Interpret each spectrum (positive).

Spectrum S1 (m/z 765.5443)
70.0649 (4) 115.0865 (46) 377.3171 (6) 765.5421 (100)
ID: Ion formula probably C49H74NaO5+. Another ion of the same compound would help confirm this. Retention 1416 s.

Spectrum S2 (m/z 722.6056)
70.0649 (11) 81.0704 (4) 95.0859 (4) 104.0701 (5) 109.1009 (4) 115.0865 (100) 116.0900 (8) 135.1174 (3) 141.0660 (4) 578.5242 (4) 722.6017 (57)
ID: Small ions: 115.0865 C5H11N2O+, 70.0649 C4H8N+. Retention 1420 s.

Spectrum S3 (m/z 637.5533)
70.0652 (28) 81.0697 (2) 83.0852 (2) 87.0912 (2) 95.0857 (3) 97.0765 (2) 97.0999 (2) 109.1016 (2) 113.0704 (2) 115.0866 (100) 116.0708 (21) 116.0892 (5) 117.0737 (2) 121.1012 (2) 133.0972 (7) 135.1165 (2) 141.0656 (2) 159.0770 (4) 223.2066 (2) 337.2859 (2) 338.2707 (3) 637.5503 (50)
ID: Likely formula C38H72N2O5 ([M+H]+, ion C38H73N2O5+). Likely class: Carboxylic acids and derivatives. Confidence 0.94. Retention 1423 s.
Candidates for C38H72N2O5 [M+H]+, with the chance of each: 12% CCCCCCCCC=CCCCCCCCC(=O)OC(CCCCCCC)CCCCCCC(=O)NC(CCCN)C(=O)O; 4% CCCCCCC=CCCCCCCCC(=O)OC(CCCCCCCC)CCCCCCCC(=O)NC(CCCN)C(=O)O; 4% CCCCCCCCC=CCCCCCCCC(=O)OC(CCCCCCCCCCCC)CC(=O)NC(CCCN)C(=O)O (in silico); 3% CCCCCCCCC=CCCCCCCCCCC(=O)OC(CCCCCC)CCCCCC(=O)NC(CCCN)C(=O)O; 77% not listed
Assigned peaks: m/z 70.0652 C4H8N+; m/z 115.0866 C5H11N2O+; m/z 116.0708 C5H10NO2+; m/z 133.0972 C5H13N2O2+; m/z 637.5503 precursor

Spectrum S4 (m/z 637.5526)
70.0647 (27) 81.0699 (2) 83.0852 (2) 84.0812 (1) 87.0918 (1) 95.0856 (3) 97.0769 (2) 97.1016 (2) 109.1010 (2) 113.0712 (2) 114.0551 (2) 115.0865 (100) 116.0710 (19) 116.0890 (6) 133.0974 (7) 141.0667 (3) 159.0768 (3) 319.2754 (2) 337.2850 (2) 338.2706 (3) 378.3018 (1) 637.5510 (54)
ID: Likely formula C38H72N2O5 ([M+H]+, ion C38H73N2O5+). Likely class: Carboxylic acids and derivatives. Confidence 0.95. Retention 1424 s.
Candidates for C38H72N2O5 [M+H]+, with the chance of each: 12% CCCCCCCCC=CCCCCCCCC(=O)OC(CCCCCCC)CCCCCCC(=O)NC(CCCN)C(=O)O; 4% CCCCCCC=CCCCCCCCC(=O)OC(CCCCCCCC)CCCCCCCC(=O)NC(CCCN)C(=O)O; 4% CCCCCCCCC=CCCCCCCCC(=O)OC(CCCCCCCCCCCC)CC(=O)NC(CCCN)C(=O)O (in silico); 3% CCCCCCCCC=CCCCCCCCCCC(=O)OC(CCCCCC)CCCCCC(=O)NC(CCCN)C(=O)O; 77% not listed
Assigned peaks: m/z 70.0647 C4H8N+; m/z 115.0865 C5H11N2O+; m/z 116.0710 C5H10NO2+; m/z 133.0974 C5H13N2O2+; m/z 637.5510 precursor

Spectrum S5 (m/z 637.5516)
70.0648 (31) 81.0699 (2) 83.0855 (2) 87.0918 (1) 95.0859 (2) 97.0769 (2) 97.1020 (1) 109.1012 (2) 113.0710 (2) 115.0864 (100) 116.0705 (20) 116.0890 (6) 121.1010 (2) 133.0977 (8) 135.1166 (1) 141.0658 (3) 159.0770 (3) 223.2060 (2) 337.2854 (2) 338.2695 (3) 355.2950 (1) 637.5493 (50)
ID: Likely formula C38H72N2O5 ([M+H]+, ion C38H73N2O5+). Confidence 0.94. Retention 1426 s.
Candidates for C38H72N2O5 [M+H]+, with the chance of each: 12% CCCCCCCCC=CCCCCCCCC(=O)OC(CCCCCCC)CCCCCCC(=O)NC(CCCN)C(=O)O; 4% CCCCCCC=CCCCCCCCC(=O)OC(CCCCCCCC)CCCCCCCC(=O)NC(CCCN)C(=O)O; 4% CCCCCCCCC=CCCCCCCCC(=O)OC(CCCCCCCCCCCC)CC(=O)NC(CCCN)C(=O)O (in silico); 3% CCCCCCCCC=CCCCCCCCCCC(=O)OC(CCCCCC)CCCCCC(=O)NC(CCCN)C(=O)O; 77% not listed
Assigned peaks: m/z 70.0648 C4H8N+; m/z 115.0864 C5H11N2O+; m/z 116.0705 C5H10NO2+; m/z 133.0977 C5H13N2O2+; m/z 637.5493 precursor

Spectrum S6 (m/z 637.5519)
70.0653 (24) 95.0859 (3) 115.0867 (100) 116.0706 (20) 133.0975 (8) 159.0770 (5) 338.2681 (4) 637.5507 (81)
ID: Likely formula C38H72N2O5 ([M+H]+, ion C38H73N2O5+). Likely class: Carboxylic acids and derivatives. Confidence 0.97. Retention 1438 s.
Candidates for C38H72N2O5 [M+H]+, with the chance of each: 12% CCCCCCCCC=CCCCCCCCC(=O)OC(CCCCCCC)CCCCCCC(=O)NC(CCCN)C(=O)O; 4% CCCCCCC=CCCCCCCCC(=O)OC(CCCCCCCC)CCCCCCCC(=O)NC(CCCN)C(=O)O; 4% CCCCCCCCC=CCCCCCCCC(=O)OC(CCCCCCCCCCCC)CC(=O)NC(CCCN)C(=O)O (in silico); 3% CCCCCCCCC=CCCCCCCCCCC(=O)OC(CCCCCC)CCCCCC(=O)NC(CCCN)C(=O)O; 77% not listed
Assigned peaks: m/z 70.0653 C4H8N+; m/z 115.0867 C5H11N2O+; m/z 116.0706 C5H10NO2+; m/z 133.0975 C5H13N2O2+; m/z 159.0770 C6H11N2O3+; m/z 637.5507 precursor

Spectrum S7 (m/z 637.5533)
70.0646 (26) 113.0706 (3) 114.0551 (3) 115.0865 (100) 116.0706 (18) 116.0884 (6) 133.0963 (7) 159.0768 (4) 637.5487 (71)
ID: Likely formula C38H72N2O5 ([M+H]+, ion C38H73N2O5+). Likely class: Carboxylic acids and derivatives. Confidence 0.96. Retention 1440 s.
Candidates for C38H72N2O5 [M+H]+, with the chance of each: 12% CCCCCCCCC=CCCCCCCCC(=O)OC(CCCCCCC)CCCCCCC(=O)NC(CCCN)C(=O)O; 4% CCCCCCC=CCCCCCCCC(=O)OC(CCCCCCCC)CCCCCCCC(=O)NC(CCCN)C(=O)O; 4% CCCCCCCCC=CCCCCCCCC(=O)OC(CCCCCCCCCCCC)CC(=O)NC(CCCN)C(=O)O (in silico); 3% CCCCCCCCC=CCCCCCCCCCC(=O)OC(CCCCCC)CCCCCC(=O)NC(CCCN)C(=O)O; 77% not listed
Assigned peaks: m/z 70.0646 C4H8N+; m/z 115.0865 C5H11N2O+; m/z 116.0706 C5H10NO2+; m/z 133.0963 C5H13N2O2+; m/z 637.5487 precursor

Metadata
Species: Vibrio coralliilyticus
Instrument: impact II
Sample: extract: fresh (wet) material; material: bacterial culture from coral isolate
Keywords: microbeMAAST, Burkholderia, Virbrio
